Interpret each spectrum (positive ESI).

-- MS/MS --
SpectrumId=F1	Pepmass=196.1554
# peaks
85.076(25.2) (C4H9N2+), 112.087(44.2) (C5H10N3+), 113.107(28.5) (C6H13N2+), 114.102(26.0) (C5H12N3+), 138.102(39.3) (C7H12N3+), 153.113(27.4) (C7H13N4+), 155.128(30.4) (C7H15N4+), 164.042(100.0),
179.128(32.8) (C9H15N4+), 196.155(48.5) (precursor)
Ion formula C9H18N5+; adduct and structure open. Confidence 0.99. Eluted at 6.4 min.

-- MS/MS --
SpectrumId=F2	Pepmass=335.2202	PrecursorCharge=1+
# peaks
59.050(5.5) (C3H7O+), 69.070(4.8) (C5H9+), 81.070(5.8) (C6H9+), 93.070(11.5) (C7H9+), 105.070(4.9) (C8H9+), 107.085(7.7) (C8H11+), 149.096(8.8) (C10H13O+), 167.106(14.5) (C10H15O2+),
219.136(5.4) (C14H19O2+), 335.219(100.0) (precursor)
Best ion formula, uncertain: C20H31O4+. This spectrum alone may not be enough to confirm it. Confidence 0.55. Eluted at 4.6 min.

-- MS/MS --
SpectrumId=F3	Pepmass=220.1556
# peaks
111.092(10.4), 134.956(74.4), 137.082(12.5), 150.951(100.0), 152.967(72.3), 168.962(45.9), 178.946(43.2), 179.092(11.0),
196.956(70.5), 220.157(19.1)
By mass alone: 111.092 C6H11N2+. No confident formula. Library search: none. Eluted at 6.9 min.

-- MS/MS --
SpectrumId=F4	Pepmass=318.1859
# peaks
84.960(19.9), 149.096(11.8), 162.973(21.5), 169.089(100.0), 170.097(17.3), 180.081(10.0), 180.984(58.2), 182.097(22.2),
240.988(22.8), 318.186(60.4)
By mass alone: 170.097 C12H12N+. No confident formula. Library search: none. Eluted at 5.2 min.

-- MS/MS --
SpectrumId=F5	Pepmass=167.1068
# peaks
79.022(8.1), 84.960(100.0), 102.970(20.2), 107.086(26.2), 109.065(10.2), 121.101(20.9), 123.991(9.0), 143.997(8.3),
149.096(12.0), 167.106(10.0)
C10H15O2+; most likely C10H14O2 as [M+H]+. No structure assigned. Some main peaks are unassigned, so the spectrum may be mixed. Eluted at 5.2 min.

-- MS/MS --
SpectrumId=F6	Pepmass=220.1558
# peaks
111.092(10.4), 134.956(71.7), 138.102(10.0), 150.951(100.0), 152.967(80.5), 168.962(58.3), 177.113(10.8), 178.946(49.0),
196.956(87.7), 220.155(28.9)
By mass alone: 111.092 C6H11N2+. No confident formula. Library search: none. Eluted at 6.8 min.

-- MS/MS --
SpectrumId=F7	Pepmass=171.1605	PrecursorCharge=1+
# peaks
59.061(11.3) (C2H7N2+), 72.045(18.5), 72.081(14.6) (C4H10N+), 78.014(16.0), 85.076(10.5) (C4H9N2+), 89.071(29.4), 111.092(16.4) (C6H11N2+), 113.107(100.0) (C6H13N2+),
118.006(9.1), 154.134(62.0) (C8H16N3+)
C8H19N4+; most likely C8H18N4 as [M+H]+. No structure assigned. Confidence 0.89. Eluted at 6.2 min.

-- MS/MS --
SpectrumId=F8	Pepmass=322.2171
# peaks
69.070(17.1) (C5H9+), 93.070(16.1) (C7H9+), 107.085(24.7) (C8H11+), 123.117(6.6) (C9H15+), 124.120(6.9), 135.116(19.1) (C10H15+), 151.112(11.0) (C10H15O+), 152.115(6.2),
182.096(100.0) (C13H12N+), 322.215(24.0) (precursor)
C22H28NO+; most likely C22H27NO as [M+H]+. No structure assigned. Confidence 0.71. Eluted at 5.3 min.

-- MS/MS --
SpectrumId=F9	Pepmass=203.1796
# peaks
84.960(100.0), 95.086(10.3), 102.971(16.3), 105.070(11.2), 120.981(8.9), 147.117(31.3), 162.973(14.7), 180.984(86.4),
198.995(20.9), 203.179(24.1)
Ion formula C15H23+; adduct and structure open. Some main peaks are unassigned, so the spectrum may be mixed. Eluted at 4.5 min.

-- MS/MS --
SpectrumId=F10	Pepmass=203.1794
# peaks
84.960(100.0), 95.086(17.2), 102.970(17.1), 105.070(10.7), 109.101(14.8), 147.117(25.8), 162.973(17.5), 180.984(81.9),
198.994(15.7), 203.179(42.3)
Ion formula C15H23+; adduct and structure open. Some main peaks are unassigned, so the spectrum may be mixed. Eluted at 4.5 min.

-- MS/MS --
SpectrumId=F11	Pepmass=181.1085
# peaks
70.066(52.5) (C4H8N+), 97.076(55.7) (C5H9N2+), 99.056(69.2) (C4H7N2O+), 122.071(45.7) (C6H8N3+), 123.092(62.4) (C7H11N2+), 138.103(100.0) (C7H12N3+), 139.098(45.1) (C6H11N4+), 140.118(40.8),
164.118(64.4), 181.109(68.5) (precursor)
C8H13N4O+; most likely C8H12N4O as [M+H]+. No structure assigned. Confidence 0.83. Eluted at 6.8 min.

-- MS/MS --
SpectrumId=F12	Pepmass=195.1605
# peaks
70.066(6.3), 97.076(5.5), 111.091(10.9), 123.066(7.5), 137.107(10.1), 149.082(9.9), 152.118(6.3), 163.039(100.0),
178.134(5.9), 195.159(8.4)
Best ion formula, uncertain: C10H19N4+. Some main peaks are unassigned, so the spectrum may be mixed. Eluted at 6.9 min.

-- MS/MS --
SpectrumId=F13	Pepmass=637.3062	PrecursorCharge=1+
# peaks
57.071(35.0) (C4H9+), 83.050(35.5) (C5H7O+), 147.117(29.8) (C11H15+), 239.047(16.6) (C11H12O4P+), 337.024(60.9), 393.086(30.6) (C15H23O8P2+), 469.116(11.5) (C21H27O8P2+), 525.180(46.6) (C25H35O8P2+),
581.243(83.8) (C29H43O8P2+), 637.306(100.0) (precursor)
Best ion formula, uncertain: C33H51O8P2+. Confidence 0.66. Eluted at 5.9 min.

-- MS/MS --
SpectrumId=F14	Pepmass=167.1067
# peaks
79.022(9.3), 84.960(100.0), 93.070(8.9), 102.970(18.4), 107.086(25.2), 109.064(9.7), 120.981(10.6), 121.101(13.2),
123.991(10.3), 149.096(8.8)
C10H15O2+; most likely C10H14O2 as [M+H]+. No structure assigned. Some main peaks are unassigned, so the spectrum may be mixed. Eluted at 5.1 min.

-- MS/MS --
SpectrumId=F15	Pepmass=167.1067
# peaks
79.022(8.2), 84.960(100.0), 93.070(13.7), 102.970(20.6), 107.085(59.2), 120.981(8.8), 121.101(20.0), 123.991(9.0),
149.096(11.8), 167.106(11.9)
Ion formula C10H15O2+; adduct and structure open. Some main peaks are unassigned, so the spectrum may be mixed. Eluted at 5.1 min.

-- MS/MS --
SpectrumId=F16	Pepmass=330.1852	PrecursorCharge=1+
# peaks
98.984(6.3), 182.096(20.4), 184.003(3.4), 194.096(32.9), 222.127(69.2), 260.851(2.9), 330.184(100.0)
Formula candidates: C23H24NO+ 0.85. The first would be C23H23NO as [M+H]+. Assuming C23H24NO+: assigned ions: 222.127 C16H16N+, 194.096 C14H12N+, 182.096 C13H12N+. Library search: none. Eluted at 5.1 min.

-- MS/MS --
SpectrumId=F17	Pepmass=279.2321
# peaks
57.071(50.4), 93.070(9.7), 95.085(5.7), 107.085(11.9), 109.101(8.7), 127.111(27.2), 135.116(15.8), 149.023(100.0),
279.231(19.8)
By mass alone: 109.101 C8H13+, 107.085 C8H11+, 95.085 C7H11+, 93.070 C7H9+, 57.071 C4H9+. No confident formula. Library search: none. Eluted at 4.9 min.

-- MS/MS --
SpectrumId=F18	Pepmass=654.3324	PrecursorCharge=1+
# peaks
57.071(13.6) (C4H9+), 83.050(13.3) (C5H7O+), 147.117(14.3) (C11H15+), 239.047(5.0) (C11H12O4P+), 337.023(30.5), 393.084(13.0) (C15H23O8P2+), 469.116(4.6) (C21H27O8P2+), 525.179(22.8) (C25H35O8P2+),
581.242(54.7) (C29H43O8P2+), 637.305(100.0) (C33H51O8P2+)
Tentatively CC(C)(C)c1ccc(OP2(=O)OCC3(CO2)COP(=O)(Oc2ccc(C(C)(C)C)cc2C(C)(C)C)OC3)c(C(C)(C)C)c1 (C33H50O8P2, [M+NH4]+). Confidence 0.51. Eluted at 5.9 min.
Structure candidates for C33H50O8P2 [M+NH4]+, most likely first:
  CC(C)(C)c1ccc(OP2(=O)OCC3(CO2)COP(=O)(Oc2ccc(C(C)(C)C)cc2C(C)(C)C)OC3)c(C(C)(C)C)c1 (0.51)
  something else (0.49)

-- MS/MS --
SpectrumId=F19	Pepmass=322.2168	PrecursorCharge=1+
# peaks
69.070(8.9) (C5H9+), 93.070(7.9) (C7H9+), 95.086(16.1) (C7H11+), 97.065(5.4) (C6H9O+), 107.086(17.3) (C8H11+), 109.101(10.0) (C8H13+), 135.117(20.9) (C10H15+), 170.096(7.2) (C12H12N+),
182.096(100.0) (C13H12N+), 322.216(29.9) (precursor)
C22H28NO+; most likely C22H27NO as [M+H]+. No structure assigned. Confidence 0.72. Eluted at 5.4 min.

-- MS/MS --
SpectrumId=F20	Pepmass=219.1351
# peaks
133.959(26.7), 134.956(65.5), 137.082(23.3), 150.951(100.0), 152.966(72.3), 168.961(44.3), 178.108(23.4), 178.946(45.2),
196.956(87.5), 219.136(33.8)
Best ion formula, uncertain: C10H15N6+. This spectrum alone may not be enough to confirm it. Some main peaks are unassigned, so the spectrum may be mixed. Eluted at 6.7 min.

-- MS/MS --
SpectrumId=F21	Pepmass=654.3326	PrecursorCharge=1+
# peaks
57.071(20.0) (C4H9+), 83.049(17.1) (C5H7O+), 147.117(16.9) (C11H15+), 239.046(8.9), 337.023(40.7), 393.085(16.3) (C15H23O8P2+), 469.117(8.6) (C21H27O8P2+), 525.180(31.0) (C25H35O8P2+),
581.242(63.9) (C29H43O8P2+), 637.305(100.0) (C33H51O8P2+)
Tentatively CC(C)(C)c1ccc(OP2(=O)OCC3(CO2)COP(=O)(Oc2ccc(C(C)(C)C)cc2C(C)(C)C)OC3)c(C(C)(C)C)c1 (C33H50O8P2, [M+NH4]+). Confidence 0.51. Eluted at 6.0 min.
Structure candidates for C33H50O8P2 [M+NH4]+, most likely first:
  CC(C)(C)c1ccc(OP2(=O)OCC3(CO2)COP(=O)(Oc2ccc(C(C)(C)C)cc2C(C)(C)C)OC3)c(C(C)(C)C)c1 (0.51)
  something else (0.49)

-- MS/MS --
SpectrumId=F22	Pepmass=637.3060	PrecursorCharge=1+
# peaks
57.071(31.8) (C4H9+), 83.049(29.7) (C5H7O+), 147.117(30.4) (C11H15+), 239.047(8.6), 337.023(50.7), 393.087(24.2) (C15H23O8P2+), 469.117(10.0) (C21H27O8P2+), 525.180(40.0) (C25H35O8P2+),
581.242(68.7) (C29H43O8P2+), 637.305(100.0) (precursor)
Best ion formula, uncertain: C33H51O8P2+. Confidence 0.66. Eluted at 6.0 min.

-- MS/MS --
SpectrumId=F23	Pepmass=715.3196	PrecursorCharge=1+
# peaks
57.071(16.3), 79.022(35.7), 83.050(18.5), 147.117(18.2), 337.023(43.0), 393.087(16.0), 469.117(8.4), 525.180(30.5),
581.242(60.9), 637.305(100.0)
By mass alone: 147.117 C11H15+, 57.071 C4H9+. No confident formula. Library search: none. Eluted at 5.9 min.

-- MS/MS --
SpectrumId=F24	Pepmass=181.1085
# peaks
70.066(35.1) (C4H8N+), 97.076(56.7) (C5H9N2+), 99.055(62.1) (C4H7N2O+), 111.092(34.5) (C6H11N2+), 122.071(45.5) (C6H8N3+), 123.092(62.9) (C7H11N2+), 138.102(100.0) (C7H12N3+), 139.097(41.6) (C6H11N4+),
164.118(57.7), 181.108(58.6) (precursor)
C8H13N4O+; most likely C8H12N4O as [M+H]+. No structure assigned. Confidence 0.83. Eluted at 6.7 min.

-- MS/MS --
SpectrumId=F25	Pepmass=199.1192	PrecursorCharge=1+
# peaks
59.061(13.8) (C2H7N2+), 70.066(28.8) (C4H8N+), 74.097(13.1) (C4H12N+), 85.076(78.8) (C4H9N2+), 87.056(15.5) (C3H7N2O+), 97.076(8.9) (C5H9N2+), 110.071(48.6) (C5H8N3+), 111.092(13.3) (C6H11N2+),
112.087(9.1) (C5H10N3+), 153.113(100.0) (C7H13N4+)
C8H15N4O2+; most likely C8H14N4O2 as [M+H]+. No structure assigned. Confidence 0.76. Eluted at 6.8 min.

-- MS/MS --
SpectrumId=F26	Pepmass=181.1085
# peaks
70.066(61.2) (C4H8N+), 97.076(64.0) (C5H9N2+), 99.055(64.5) (C4H7N2O+), 111.092(39.9) (C6H11N2+), 122.071(51.8) (C6H8N3+), 123.091(65.2) (C7H11N2+), 138.102(100.0) (C7H12N3+), 140.118(39.2),
164.118(60.1), 181.109(75.4) (precursor)
C8H13N4O+; most likely C8H12N4O as [M+H]+. No structure assigned. Confidence 0.83. Eluted at 6.8 min.

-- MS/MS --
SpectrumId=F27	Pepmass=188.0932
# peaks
79.022(11.9), 81.045(9.6) (C4H5N2+), 120.056(28.4) (C6H6N3+), 146.071(17.7) (C8H8N3+), 147.067(42.6) (C7H7N4+), 147.078(8.6), 148.075(21.8), 161.082(39.6) (C8H9N4+),
165.077(11.0), 188.093(100.0) (precursor)
Ion formula C9H10N5+; adduct and structure open. This scan alone may not settle the call. Confidence 0.97. Eluted at 6.9 min.

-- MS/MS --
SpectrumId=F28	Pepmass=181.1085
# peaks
70.066(43.1) (C4H8N+), 97.076(54.0) (C5H9N2+), 99.055(72.9) (C4H7N2O+), 111.092(40.3) (C6H11N2+), 122.071(38.4) (C6H8N3+), 123.092(57.9) (C7H11N2+), 138.103(100.0) (C7H12N3+), 139.097(40.2) (C6H11N4+),
164.118(59.2), 181.109(83.2) (precursor)
C8H13N4O+; most likely C8H12N4O as [M+H]+. No structure assigned. Confidence 0.83. Eluted at 6.7 min.

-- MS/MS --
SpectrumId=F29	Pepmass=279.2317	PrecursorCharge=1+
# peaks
57.071(41.7) (C4H9+), 67.055(6.8) (C5H7+), 79.055(17.6) (C6H7+), 93.070(100.0) (C7H9+), 107.085(65.6) (C8H11+), 127.111(18.7) (C8H15O+), 135.117(55.0) (C10H15+), 145.122(7.2) (C8H17O2+),
149.023(17.9), 279.231(9.3) (precursor)
Best ion formula, uncertain: C18H31O2+. Confidence 0.82. Eluted at 5.3 min.

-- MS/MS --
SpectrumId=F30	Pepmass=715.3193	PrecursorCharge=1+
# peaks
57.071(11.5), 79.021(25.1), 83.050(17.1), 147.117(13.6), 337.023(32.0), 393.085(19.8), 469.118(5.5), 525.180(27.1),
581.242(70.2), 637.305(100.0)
By mass alone: 147.117 C11H15+, 57.071 C4H9+. No confident formula. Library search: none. Eluted at 6.0 min.

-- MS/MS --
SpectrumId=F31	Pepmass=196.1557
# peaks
85.076(28.3) (C4H9N2+), 112.087(60.6) (C5H10N3+), 113.107(22.2) (C6H13N2+), 114.103(30.7) (C5H12N3+), 138.102(32.0) (C7H12N3+), 153.113(33.3) (C7H13N4+), 155.129(21.9) (C7H15N4+), 164.042(100.0),
179.128(24.0) (C9H15N4+), 196.155(43.3) (precursor)
C9H18N5+; most likely C9H17N5 as [M+H]+. No structure assigned. Confidence 0.95. Eluted at 6.4 min.

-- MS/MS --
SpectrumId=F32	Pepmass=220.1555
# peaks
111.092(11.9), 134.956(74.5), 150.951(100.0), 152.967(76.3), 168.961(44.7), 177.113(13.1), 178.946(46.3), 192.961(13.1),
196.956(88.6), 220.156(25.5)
By mass alone: 111.092 C6H11N2+. No confident formula. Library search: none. Eluted at 6.8 min.

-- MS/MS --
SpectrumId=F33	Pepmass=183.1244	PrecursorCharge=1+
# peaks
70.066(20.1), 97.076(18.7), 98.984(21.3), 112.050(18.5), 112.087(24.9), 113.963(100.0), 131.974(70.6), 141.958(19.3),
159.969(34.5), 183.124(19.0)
C8H15N4O+; most likely C8H14N4O as [M+H]+. No structure assigned. Some main peaks are unassigned, so the spectrum may be mixed. Eluted at 6.7 min.

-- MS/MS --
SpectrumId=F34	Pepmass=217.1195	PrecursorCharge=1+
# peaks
60.056(15.8), 110.071(16.1) (C5H8N3+), 134.071(19.7) (C7H8N3+), 135.066(15.7) (C6H7N4+), 149.082(15.1) (C7H9N4+), 158.072(19.1) (C9H8N3+), 175.097(42.9) (C9H11N4+), 176.092(27.1) (C8H10N5+),
177.101(20.2), 217.121(100.0) (precursor)
Best ion formula, uncertain: C10H13N6+. Confidence 0.74. Eluted at 6.9 min.

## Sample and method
Mass spectrometer: LTQ Orbitrap
Preparation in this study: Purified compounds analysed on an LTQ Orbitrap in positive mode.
Sample metadata: material: purified plant natural compounds; run type: standard; method: LTQ Orbitrap, positive mode
Data set: MSMS-Chooser-[PF077-STDS-01]
